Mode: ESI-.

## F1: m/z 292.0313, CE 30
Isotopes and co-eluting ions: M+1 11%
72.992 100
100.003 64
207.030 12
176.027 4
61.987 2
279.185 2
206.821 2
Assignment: Low-mass fragments fit 100.003 C3H2NO3-, 72.992 C2HO3-. Ranked ion formulas (unconfirmed): C13H10NO5S-, score 0.16. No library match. Elutes at 4.4 min.

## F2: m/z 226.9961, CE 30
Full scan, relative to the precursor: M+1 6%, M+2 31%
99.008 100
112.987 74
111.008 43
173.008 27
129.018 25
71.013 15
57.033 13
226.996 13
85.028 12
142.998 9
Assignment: Likely formula C6H9ClO7 ([M-H]-, ion C6H8ClO7-). Estimated probability 0.81. Elutes at 4.5 min.
Fragment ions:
- 57.033 C3H5O-
- 71.013 C3H3O2-
- 85.028 C4H5O2-
- 99.008 C4H3O3-
- 111.008 C5H3O3-
- 112.987 C4HO4-
- 129.018 C5H5O4-
- 142.998 C5H3O5-
- 173.008 C6H5O6-
- 226.996 C6H8ClO7- (precursor)
Structure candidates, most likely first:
- 0.08 O=C1OC(C(O)CO)C2(O)OC12O as [M+Cl]-
- 0.07 5-[(1S)-1,2-dihydroxyethyl]-4-hydroperoxyoxolane-2,3-dione, O=C1OC(C(O)CO)C(OO)C1=O as [M+Cl]-
- 0.06 5-[(1S)-1,2-dihydroxyethyl]-3,3-dihydroxyoxolane-2,4-dione, O=C1OC(C(O)CO)C(=O)C1(O)O as [M+Cl]-
- 0.04 O=C(O)C(O)C(O)C(Cl)C(O)C(=O)O as [M-H]- (in silico)
- 0.75 none of these

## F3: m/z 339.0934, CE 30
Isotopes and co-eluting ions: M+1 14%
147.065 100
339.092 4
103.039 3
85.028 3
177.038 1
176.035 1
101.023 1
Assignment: Ranked ion formulas (unconfirmed): C12H19O11-, score 0.59; C13H15N4O7-, score 0.40. If right, neutral C12H20O11, [M-H]-. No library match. Elutes at 4.5 min.

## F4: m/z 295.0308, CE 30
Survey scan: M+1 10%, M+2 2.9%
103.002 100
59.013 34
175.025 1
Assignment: Tentative composition C9H11O11-. A better scan would help confirm this. Estimated probability 0.88. Elutes at 4.5 min.
Fragment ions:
- 59.013 C2H3O2-
- 103.002 C3H3O4-
Structure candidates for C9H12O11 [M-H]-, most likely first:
- 0.10 O=C1OC(O)(CO)C(=O)OC(O)(CO)C(=O)OC1CO
- 0.05 O=COC1OC(OC(C(=O)O)C(=O)O)C(O)C(O)C1O
- 0.85 none of these

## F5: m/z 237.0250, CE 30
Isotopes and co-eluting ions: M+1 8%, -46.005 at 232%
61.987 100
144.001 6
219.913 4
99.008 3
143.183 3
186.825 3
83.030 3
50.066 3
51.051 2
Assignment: Reads as inorganic or metal-containing ion. Estimated probability 0.80. Elutes at 4.5 min.

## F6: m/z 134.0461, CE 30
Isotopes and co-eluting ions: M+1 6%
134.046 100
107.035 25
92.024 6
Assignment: [M-H]- of C5H5N5; best candidate, uncertain: Adenine, Nc1nc[nH]c2ncnc1-2. A better scan would help confirm this. Estimated probability 0.64. Elutes at 4.5 min.
Fragment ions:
- 92.024 C4H2N3-
- 107.035 C4H3N4-
- 134.046 C5H4N5- (precursor)
Structure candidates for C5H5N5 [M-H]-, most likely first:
- 0.64 Adenine, Nc1nc[nH]c2ncnc1-2
- 0.05 3H-imidazo[4,5-b]pyrazin-5-amine, Nc1cnc2nc[nH]c2n1
- 0.04 2-Aminopurine, Nc1ncc2[nH]cnc2n1
- 0.04 4-amino-1H-imidazole-5-carboximidoyl isocyanide, [C-]#[N+]C(=N)c1[nH]cnc1N
- 0.23 none of these

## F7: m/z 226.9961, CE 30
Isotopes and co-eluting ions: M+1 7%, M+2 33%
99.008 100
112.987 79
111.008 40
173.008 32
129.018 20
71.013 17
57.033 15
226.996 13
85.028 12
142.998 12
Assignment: Likely formula C6H9ClO7 ([M-H]-, ion C6H8ClO7-). Estimated probability 0.81. Elutes at 4.5 min.
Fragment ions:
- 57.033 C3H5O-
- 71.013 C3H3O2-
- 85.028 C4H5O2-
- 99.008 C4H3O3-
- 111.008 C5H3O3-
- 112.987 C4HO4-
- 129.018 C5H5O4-
- 142.998 C5H3O5-
- 173.008 C6H5O6-
- 226.996 C6H8ClO7- (precursor)
Structure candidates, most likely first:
- 0.08 O=C1OC(C(O)CO)C2(O)OC12O as [M+Cl]-
- 0.07 5-[(1S)-1,2-dihydroxyethyl]-4-hydroperoxyoxolane-2,3-dione, O=C1OC(C(O)CO)C(OO)C1=O as [M+Cl]-
- 0.06 5-[(1S)-1,2-dihydroxyethyl]-3,3-dihydroxyoxolane-2,4-dione, O=C1OC(C(O)CO)C(=O)C1(O)O as [M+Cl]-
- 0.04 O=C(O)C(O)C(O)C(Cl)C(O)C(=O)O as [M-H]- (in silico)
- 0.75 none of these

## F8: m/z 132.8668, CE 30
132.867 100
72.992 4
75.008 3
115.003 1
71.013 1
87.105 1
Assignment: No confident formula. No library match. Elutes at 4.5 min.

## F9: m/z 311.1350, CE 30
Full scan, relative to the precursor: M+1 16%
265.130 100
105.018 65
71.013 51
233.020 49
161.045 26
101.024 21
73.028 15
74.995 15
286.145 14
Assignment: Composition C12H23O9-; not identified further. Estimated probability 0.97. Elutes at 4.5 min.
Fragment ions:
- 71.013 C3H3O2-
- 73.028 C3H5O2-
- 101.024 C4H5O3-
- 105.018 C3H5O4-
- 161.045 C6H9O5-

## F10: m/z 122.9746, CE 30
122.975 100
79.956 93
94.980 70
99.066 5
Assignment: Likely formula C2H4O4S ([M-H]-, ion C2H3O4S-). A better scan would help confirm this. Estimated probability 0.93. Elutes at 4.5 min.
Fragment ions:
- 94.980 CH3O3S-
- 122.975 C2H3O4S- (precursor)
Structure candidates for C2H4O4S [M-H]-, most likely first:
- 0.35 Sulfoacetaldehyde, O=CCS(=O)(=O)O
- 0.04 oxirane-2-sulfonic acid, O=S(=O)(O)C1CO1
- 0.61 none of these

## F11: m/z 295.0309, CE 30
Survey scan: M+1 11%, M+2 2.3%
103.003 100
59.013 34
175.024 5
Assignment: Tentative composition C9H11O11-. A better scan would help confirm this. Estimated probability 0.83. Elutes at 4.6 min.
Fragment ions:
- 59.013 C2H3O2-
- 103.003 C3H3O4-
- 175.024 C6H7O6-
Structure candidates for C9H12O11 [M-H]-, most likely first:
- 0.17 O=COC1OC(OC(C(=O)O)C(=O)O)C(O)C(O)C1O
- 0.07 O=C1OC(O)(CO)C(=O)OC(O)(CO)C(=O)OC1CO
- 0.76 none of these

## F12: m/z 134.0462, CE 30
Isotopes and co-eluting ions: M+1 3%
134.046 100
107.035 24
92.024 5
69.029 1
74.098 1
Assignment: [M-H]- of C5H5N5; best candidate, uncertain: Adenine, Nc1nc[nH]c2ncnc1-2. Estimated probability 0.68. Elutes at 4.6 min.
Fragment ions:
- 92.024 C4H2N3-
- 107.035 C4H3N4-
- 134.046 C5H4N5- (precursor)
Structure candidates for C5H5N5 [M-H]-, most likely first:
- 0.68 Adenine, Nc1nc[nH]c2ncnc1-2
- 0.06 3H-imidazo[4,5-b]pyrazin-5-amine, Nc1cnc2nc[nH]c2n1
- 0.06 2-Aminopurine, Nc1ncc2[nH]cnc2n1
- 0.20 none of these

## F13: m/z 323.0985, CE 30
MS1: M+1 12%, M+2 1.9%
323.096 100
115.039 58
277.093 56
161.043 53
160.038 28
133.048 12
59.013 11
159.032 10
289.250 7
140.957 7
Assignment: Tentative composition C12H19O10-. Estimated probability 0.80. Elutes at 4.6 min.
Fragment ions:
- 59.013 C2H3O2-
- 115.039 C5H7O3-
- 133.048 C5H9O4-
- 161.043 C6H9O5-
- 277.093 C11H17O8-
- 323.096 C12H19O10- (precursor)

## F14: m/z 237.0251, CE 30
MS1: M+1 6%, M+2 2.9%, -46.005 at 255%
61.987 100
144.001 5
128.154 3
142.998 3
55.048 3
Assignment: Reads as inorganic or metal-containing ion. Estimated probability 0.80. Elutes at 4.6 min.

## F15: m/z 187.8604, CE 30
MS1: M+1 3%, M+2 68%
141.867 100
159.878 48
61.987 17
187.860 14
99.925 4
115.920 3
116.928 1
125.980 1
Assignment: Reads as inorganic or metal-containing ion. Estimated probability 0.80. Elutes at 4.6 min.

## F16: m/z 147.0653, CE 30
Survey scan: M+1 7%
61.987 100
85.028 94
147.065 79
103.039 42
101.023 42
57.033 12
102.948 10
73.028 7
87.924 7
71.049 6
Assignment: Composition C6H11O4-; not identified further. Estimated probability 1.00. Elutes at 4.6 min.
Fragment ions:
- 57.033 C3H5O-
- 71.049 C4H7O-
- 73.028 C3H5O2-
- 85.028 C4H5O2-
- 101.023 C4H5O3-
- 103.039 C4H7O3-
- 147.065 C6H11O4- (precursor)

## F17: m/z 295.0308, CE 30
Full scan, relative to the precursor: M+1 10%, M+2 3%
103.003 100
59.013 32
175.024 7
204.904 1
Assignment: Tentative composition C9H11O11-. A better scan would help confirm this. Estimated probability 0.83. Elutes at 4.6 min.
Fragment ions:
- 59.013 C2H3O2-
- 103.003 C3H3O4-
- 175.024 C6H7O6-
Structure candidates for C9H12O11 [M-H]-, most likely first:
- 0.17 O=COC1OC(OC(C(=O)O)C(=O)O)C(O)C(O)C1O
- 0.07 O=C1OC(O)(CO)C(=O)OC(O)(CO)C(=O)OC1CO
- 0.76 none of these

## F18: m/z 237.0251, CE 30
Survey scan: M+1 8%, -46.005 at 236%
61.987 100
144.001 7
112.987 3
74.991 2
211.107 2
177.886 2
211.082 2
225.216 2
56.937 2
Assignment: Reads as inorganic or metal-containing ion. Estimated probability 0.80. Elutes at 4.6 min.

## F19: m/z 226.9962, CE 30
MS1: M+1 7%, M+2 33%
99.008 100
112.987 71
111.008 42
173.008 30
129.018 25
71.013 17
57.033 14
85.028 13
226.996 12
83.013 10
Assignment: Likely formula C6H9ClO7 ([M-H]-, ion C6H8ClO7-). Estimated probability 0.81. Elutes at 4.6 min.
Fragment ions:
- 57.033 C3H5O-
- 71.013 C3H3O2-
- 83.013 C4H3O2-
- 85.028 C4H5O2-
- 99.008 C4H3O3-
- 111.008 C5H3O3-
- 112.987 C4HO4-
- 129.018 C5H5O4-
- 173.008 C6H5O6-
- 226.996 C6H8ClO7- (precursor)
Structure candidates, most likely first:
- 0.08 O=C1OC(C(O)CO)C2(O)OC12O as [M+Cl]-
- 0.07 5-[(1S)-1,2-dihydroxyethyl]-4-hydroperoxyoxolane-2,3-dione, O=C1OC(C(O)CO)C(OO)C1=O as [M+Cl]-
- 0.06 5-[(1S)-1,2-dihydroxyethyl]-3,3-dihydroxyoxolane-2,4-dione, O=C1OC(C(O)CO)C(=O)C1(O)O as [M+Cl]-
- 0.04 O=C(O)C(O)C(O)C(Cl)C(O)C(=O)O as [M-H]- (in silico)
- 0.75 none of these

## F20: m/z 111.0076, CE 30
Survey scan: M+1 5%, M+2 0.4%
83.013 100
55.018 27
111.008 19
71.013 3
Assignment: Likely formula C5H4O3 ([M-H]-, ion C5H3O3-). A better scan would help confirm this. Estimated probability 0.84. Elutes at 4.6 min.
Fragment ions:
- 55.018 C3H3O-
- 83.013 C4H3O2-
- 111.008 C5H3O3- (precursor)
Structure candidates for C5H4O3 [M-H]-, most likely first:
- 0.26 3-hydroxy-2H-pyran-2-one, O=c1occcc1O
- 0.05 3-Hydroxy-4H-pyran-4-one, O=c1ccocc1O
- 0.69 none of these

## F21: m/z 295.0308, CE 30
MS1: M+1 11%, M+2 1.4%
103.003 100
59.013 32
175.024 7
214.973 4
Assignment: Tentative composition C9H11O11-. A better scan would help confirm this. Estimated probability 0.75. Elutes at 4.7 min.
Fragment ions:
- 59.013 C2H3O2-
- 103.003 C3H3O4-
- 175.024 C6H7O6-

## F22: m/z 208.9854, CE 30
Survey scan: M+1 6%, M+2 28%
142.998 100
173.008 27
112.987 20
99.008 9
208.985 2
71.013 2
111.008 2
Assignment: [M+Cl]- of C6H6O6; best candidate, uncertain: Dehydroascorbic acid, O=C1OC(C(O)CO)C(=O)C1=O. Estimated probability 0.53. Elutes at 4.7 min.
Fragment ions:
- 99.008 C4H3O3-
- 112.987 C4HO4-
- 142.998 C5H3O5-
- 173.008 C6H5O6-
- 208.985 C6H6ClO6- (precursor)
Structure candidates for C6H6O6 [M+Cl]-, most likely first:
- 0.53 Dehydroascorbic acid, O=C1OC(C(O)CO)C(=O)C1=O
- 0.47 none of these

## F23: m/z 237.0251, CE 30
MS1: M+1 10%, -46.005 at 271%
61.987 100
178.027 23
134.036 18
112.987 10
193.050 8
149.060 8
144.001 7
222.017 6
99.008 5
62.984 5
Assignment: Composition C7H9O9-; not identified further. This ion alone may not settle the call. Much of the strong signal is not assigned to this ion. Elutes at 4.7 min.

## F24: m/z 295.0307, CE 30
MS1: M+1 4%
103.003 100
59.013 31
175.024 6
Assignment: Tentative composition C9H11O11-. A better scan would help confirm this. Estimated probability 0.83. Elutes at 4.7 min.
Fragment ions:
- 59.013 C2H3O2-
- 103.003 C3H3O4-
- 175.024 C6H7O6-
Structure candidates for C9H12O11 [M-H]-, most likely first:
- 0.17 O=COC1OC(OC(C(=O)O)C(=O)O)C(O)C(O)C1O
- 0.07 O=C1OC(O)(CO)C(=O)OC(O)(CO)C(=O)OC1CO
- 0.76 none of these

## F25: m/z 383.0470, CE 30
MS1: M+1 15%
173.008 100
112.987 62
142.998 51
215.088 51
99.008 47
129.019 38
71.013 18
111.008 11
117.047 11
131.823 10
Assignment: Tentative composition C12H15O14-. Estimated probability 0.82. Elutes at 4.7 min.
Fragment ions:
- 71.013 C3H3O2-
- 99.008 C4H3O3-
- 111.008 C5H3O3-
- 112.987 C4HO4-
- 129.019 C5H5O4-
- 142.998 C5H3O5-
- 173.008 C6H5O6-
Structure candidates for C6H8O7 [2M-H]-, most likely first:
- 0.19 5-[(1S)-1,2-dihydroxyethyl]-3,4,5-trihydroxyfuran-2-one, O=C1OC(O)(C(O)CO)C(O)=C1O
- 0.15 5-[(1S)-1,2-dihydroxyethyl]-3,3-dihydroxyoxolane-2,4-dione, O=C1OC(C(O)CO)C(=O)C1(O)O
- 0.05 1-(hydroxymethyl)ethane-1,1,2-tricarboxylic acid, O=C(O)CC(CO)(C(=O)O)C(=O)O
- 0.61 none of these

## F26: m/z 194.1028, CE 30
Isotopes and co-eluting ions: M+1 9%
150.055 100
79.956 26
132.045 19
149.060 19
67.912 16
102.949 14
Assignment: No confident formula. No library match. Elutes at 4.8 min.

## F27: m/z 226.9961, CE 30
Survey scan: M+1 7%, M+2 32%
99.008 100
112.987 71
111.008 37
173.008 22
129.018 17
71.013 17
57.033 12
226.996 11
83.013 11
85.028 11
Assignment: Likely formula C6H9ClO7 ([M-H]-, ion C6H8ClO7-). Estimated probability 0.81. Elutes at 4.8 min.
Fragment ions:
- 57.033 C3H5O-
- 71.013 C3H3O2-
- 83.013 C4H3O2-
- 85.028 C4H5O2-
- 99.008 C4H3O3-
- 111.008 C5H3O3-
- 112.987 C4HO4-
- 129.018 C5H5O4-
- 173.008 C6H5O6-
- 226.996 C6H8ClO7- (precursor)
Structure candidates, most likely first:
- 0.08 O=C1OC(C(O)CO)C2(O)OC12O as [M+Cl]-
- 0.07 5-[(1S)-1,2-dihydroxyethyl]-4-hydroperoxyoxolane-2,3-dione, O=C1OC(C(O)CO)C(OO)C1=O as [M+Cl]-
- 0.06 5-[(1S)-1,2-dihydroxyethyl]-3,3-dihydroxyoxolane-2,4-dione, O=C1OC(C(O)CO)C(=O)C1(O)O as [M+Cl]-
- 0.04 O=C(O)C(O)C(O)C(Cl)C(O)C(=O)O as [M-H]- (in silico)
- 0.75 none of these

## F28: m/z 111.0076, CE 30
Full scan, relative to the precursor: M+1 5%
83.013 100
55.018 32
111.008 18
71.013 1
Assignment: Likely formula C5H4O3 ([M-H]-, ion C5H3O3-). A better scan would help confirm this. Estimated probability 0.84. Elutes at 4.8 min.
Fragment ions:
- 55.018 C3H3O-
- 83.013 C4H3O2-
- 111.008 C5H3O3- (precursor)
Structure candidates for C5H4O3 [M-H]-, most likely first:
- 0.26 3-hydroxy-2H-pyran-2-one, O=c1occcc1O
- 0.05 3-Hydroxy-4H-pyran-4-one, O=c1ccocc1O
- 0.69 none of these

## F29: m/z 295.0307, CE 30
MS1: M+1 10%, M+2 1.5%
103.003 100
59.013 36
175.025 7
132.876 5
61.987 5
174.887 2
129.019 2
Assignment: Tentative composition C9H11O11-. A better scan would help confirm this. Estimated probability 0.82. Elutes at 4.8 min.
Fragment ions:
- 59.013 C2H3O2-
- 103.003 C3H3O4-
- 175.025 C6H7O6-
Structure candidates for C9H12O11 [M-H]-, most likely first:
- 0.16 O=COC1OC(OC(C(=O)O)C(=O)O)C(O)C(O)C1O
- 0.07 O=C1OC(O)(CO)C(=O)OC(O)(CO)C(=O)OC1CO
- 0.77 none of these

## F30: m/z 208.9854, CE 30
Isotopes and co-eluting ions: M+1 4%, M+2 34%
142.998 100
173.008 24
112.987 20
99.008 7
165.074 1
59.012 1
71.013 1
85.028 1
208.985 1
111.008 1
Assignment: [M+Cl]- of C6H6O6; best candidate, uncertain: Dehydroascorbic acid, O=C1OC(C(O)CO)C(=O)C1=O. Estimated probability 0.53. Elutes at 4.8 min.
Fragment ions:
- 99.008 C4H3O3-
- 112.987 C4HO4-
- 142.998 C5H3O5-
- 173.008 C6H5O6-
- 208.985 C6H6ClO6- (precursor)
Structure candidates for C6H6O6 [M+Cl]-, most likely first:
- 0.53 Dehydroascorbic acid, O=C1OC(C(O)CO)C(=O)C1=O
- 0.47 none of these

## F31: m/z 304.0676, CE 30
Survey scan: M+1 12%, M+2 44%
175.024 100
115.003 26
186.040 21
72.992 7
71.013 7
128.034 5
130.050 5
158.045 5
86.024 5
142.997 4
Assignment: Likely formula C11H15NO9 ([M-H]-, ion C11H14NO9-). Estimated probability 0.77. Elutes at 4.8 min.
Fragment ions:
- 71.013 C3H3O2-
- 72.992 C2HO3-
- 86.024 C3H4NO2-
- 115.003 C4H3O4-
- 128.034 C5H6NO3-
- 130.050 C5H8NO3-
- 142.997 C5H3O5-
- 158.045 C6H8NO4-
- 175.024 C6H7O6-
- 186.040 C7H8NO5-

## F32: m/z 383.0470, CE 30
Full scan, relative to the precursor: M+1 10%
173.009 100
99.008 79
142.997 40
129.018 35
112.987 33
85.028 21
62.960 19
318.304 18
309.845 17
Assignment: Tentative composition C12H15O14-. Estimated probability 0.82. Elutes at 4.8 min.
Fragment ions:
- 85.028 C4H5O2-
- 99.008 C4H3O3-
- 112.987 C4HO4-
- 129.018 C5H5O4-
- 142.997 C5H3O5-
- 173.009 C6H5O6-
Structure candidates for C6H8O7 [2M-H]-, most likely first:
- 0.19 5-[(1S)-1,2-dihydroxyethyl]-3,4,5-trihydroxyfuran-2-one, O=C1OC(O)(C(O)CO)C(O)=C1O
- 0.15 5-[(1S)-1,2-dihydroxyethyl]-3,3-dihydroxyoxolane-2,4-dione, O=C1OC(C(O)CO)C(=O)C1(O)O
- 0.05 1-(hydroxymethyl)ethane-1,1,2-tricarboxylic acid, O=C(O)CC(CO)(C(=O)O)C(=O)O
- 0.61 none of these

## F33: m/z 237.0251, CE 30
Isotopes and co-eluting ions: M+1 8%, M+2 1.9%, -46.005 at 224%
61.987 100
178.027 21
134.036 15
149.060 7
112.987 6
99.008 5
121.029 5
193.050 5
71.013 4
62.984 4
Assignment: Reads as inorganic or metal-containing ion. A better scan would help confirm this. Estimated probability 0.78. Elutes at 4.8 min.

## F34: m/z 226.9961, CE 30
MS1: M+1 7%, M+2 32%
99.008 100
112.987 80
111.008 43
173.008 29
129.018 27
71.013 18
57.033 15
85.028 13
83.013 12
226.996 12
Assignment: Likely formula C6H9ClO7 ([M-H]-, ion C6H8ClO7-). Estimated probability 0.81. Elutes at 4.8 min.
Fragment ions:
- 57.033 C3H5O-
- 71.013 C3H3O2-
- 83.013 C4H3O2-
- 85.028 C4H5O2-
- 99.008 C4H3O3-
- 111.008 C5H3O3-
- 112.987 C4HO4-
- 129.018 C5H5O4-
- 173.008 C6H5O6-
- 226.996 C6H8ClO7- (precursor)
Structure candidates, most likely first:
- 0.08 O=C1OC(C(O)CO)C2(O)OC12O as [M+Cl]-
- 0.07 5-[(1S)-1,2-dihydroxyethyl]-4-hydroperoxyoxolane-2,3-dione, O=C1OC(C(O)CO)C(OO)C1=O as [M+Cl]-
- 0.06 5-[(1S)-1,2-dihydroxyethyl]-3,3-dihydroxyoxolane-2,4-dione, O=C1OC(C(O)CO)C(=O)C1(O)O as [M+Cl]-
- 0.04 O=C(O)C(O)C(O)C(Cl)C(O)C(=O)O as [M-H]- (in silico)
- 0.75 none of these

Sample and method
Species: Arabidopsis thaliana
Acquired on: Thermo Q Exactive HF hybrid Orbitrap
Preparation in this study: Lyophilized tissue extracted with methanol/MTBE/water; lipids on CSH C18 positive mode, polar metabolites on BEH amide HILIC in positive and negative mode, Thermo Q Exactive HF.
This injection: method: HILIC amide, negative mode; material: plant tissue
Data set: Arabidopsis Nit1 knockout metabolomics
Repository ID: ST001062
